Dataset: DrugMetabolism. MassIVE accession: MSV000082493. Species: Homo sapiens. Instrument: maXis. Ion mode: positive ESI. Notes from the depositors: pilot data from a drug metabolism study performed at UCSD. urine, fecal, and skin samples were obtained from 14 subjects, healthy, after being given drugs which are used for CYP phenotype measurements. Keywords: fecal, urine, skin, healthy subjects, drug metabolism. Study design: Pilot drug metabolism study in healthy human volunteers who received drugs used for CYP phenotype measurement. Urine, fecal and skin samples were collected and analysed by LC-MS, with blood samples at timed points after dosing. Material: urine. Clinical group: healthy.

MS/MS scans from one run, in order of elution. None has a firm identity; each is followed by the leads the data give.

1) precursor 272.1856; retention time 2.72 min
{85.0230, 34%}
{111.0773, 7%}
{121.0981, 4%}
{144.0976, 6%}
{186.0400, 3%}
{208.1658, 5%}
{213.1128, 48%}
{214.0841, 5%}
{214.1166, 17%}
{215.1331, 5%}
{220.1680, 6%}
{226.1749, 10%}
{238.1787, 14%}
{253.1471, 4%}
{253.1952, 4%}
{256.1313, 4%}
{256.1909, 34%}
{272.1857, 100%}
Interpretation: Best ion formula, uncertain: C14H26NO4+.

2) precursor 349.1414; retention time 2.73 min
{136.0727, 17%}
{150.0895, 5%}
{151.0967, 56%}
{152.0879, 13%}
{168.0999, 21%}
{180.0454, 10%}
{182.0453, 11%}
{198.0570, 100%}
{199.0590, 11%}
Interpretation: Best ion formula, uncertain: C20H22NaO4+. This ion alone may not settle the call. Some main peaks are unassigned, so the spectrum may be mixed.

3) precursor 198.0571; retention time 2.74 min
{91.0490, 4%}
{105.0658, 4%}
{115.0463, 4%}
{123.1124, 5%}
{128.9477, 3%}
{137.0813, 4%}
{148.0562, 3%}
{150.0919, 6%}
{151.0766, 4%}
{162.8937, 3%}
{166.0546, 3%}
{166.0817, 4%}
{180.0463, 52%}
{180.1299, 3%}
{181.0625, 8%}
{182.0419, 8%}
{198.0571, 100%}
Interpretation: Ion C9H12NO2S+, likely [M+H]+ of C9H11NO2S; structure open. This scan alone may not settle the call.
Peak assignments: 198.0571 C9H12NO2S+ (precursor); 180.0463 C9H10NOS+

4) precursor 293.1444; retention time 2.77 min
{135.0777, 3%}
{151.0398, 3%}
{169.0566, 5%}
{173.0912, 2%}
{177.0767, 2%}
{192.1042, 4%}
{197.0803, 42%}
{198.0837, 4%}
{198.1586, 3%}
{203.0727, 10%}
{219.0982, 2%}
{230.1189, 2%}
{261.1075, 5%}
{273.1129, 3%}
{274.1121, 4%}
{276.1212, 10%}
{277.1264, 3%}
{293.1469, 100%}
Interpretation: Formula candidates: C10H21N4O6+, score 0.08. Small ions: 173.0912 C7H13N2O3+.

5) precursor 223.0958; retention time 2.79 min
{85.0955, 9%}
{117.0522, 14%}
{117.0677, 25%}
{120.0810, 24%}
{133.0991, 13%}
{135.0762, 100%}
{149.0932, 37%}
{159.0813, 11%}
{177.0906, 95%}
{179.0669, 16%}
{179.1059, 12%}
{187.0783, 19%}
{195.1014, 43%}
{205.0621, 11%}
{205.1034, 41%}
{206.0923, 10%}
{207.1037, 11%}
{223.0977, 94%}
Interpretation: Mass differences fit CO to 195.1014, CO2 to 179.1059, CH2O2 to 177.0906. Small ions: 120.0810 C8H10N+. Commonly read as 120.0810 (phenylalanine immonium), though other structures fit.

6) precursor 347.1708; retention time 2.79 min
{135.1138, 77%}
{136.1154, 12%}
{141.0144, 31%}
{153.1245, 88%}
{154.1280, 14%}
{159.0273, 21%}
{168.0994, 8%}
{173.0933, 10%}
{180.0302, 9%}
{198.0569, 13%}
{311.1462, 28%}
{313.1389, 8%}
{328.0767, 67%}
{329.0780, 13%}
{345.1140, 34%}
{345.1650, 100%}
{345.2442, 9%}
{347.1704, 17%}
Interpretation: Best ion formula, uncertain: C16H27O8+. Some main peaks are unassigned, so the spectrum may be mixed.

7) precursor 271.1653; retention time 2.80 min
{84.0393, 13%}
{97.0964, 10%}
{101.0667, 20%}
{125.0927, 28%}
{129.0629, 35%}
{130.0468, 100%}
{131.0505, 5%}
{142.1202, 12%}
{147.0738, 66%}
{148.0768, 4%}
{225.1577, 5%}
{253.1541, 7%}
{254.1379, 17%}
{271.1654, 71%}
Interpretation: Ion formula C13H23N2O4+; adduct and structure open. This scan alone may not settle the call. Some main peaks are unassigned, so the spectrum may be mixed.

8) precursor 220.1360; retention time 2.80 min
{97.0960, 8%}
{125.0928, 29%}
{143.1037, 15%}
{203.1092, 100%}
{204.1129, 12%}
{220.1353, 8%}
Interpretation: Best ion formula, uncertain: C10H22NO2S+. This ion alone may not settle the call.
Peak assignments: 220.1353 C10H22NO2S+ (precursor); 203.1092 C10H19O2S+
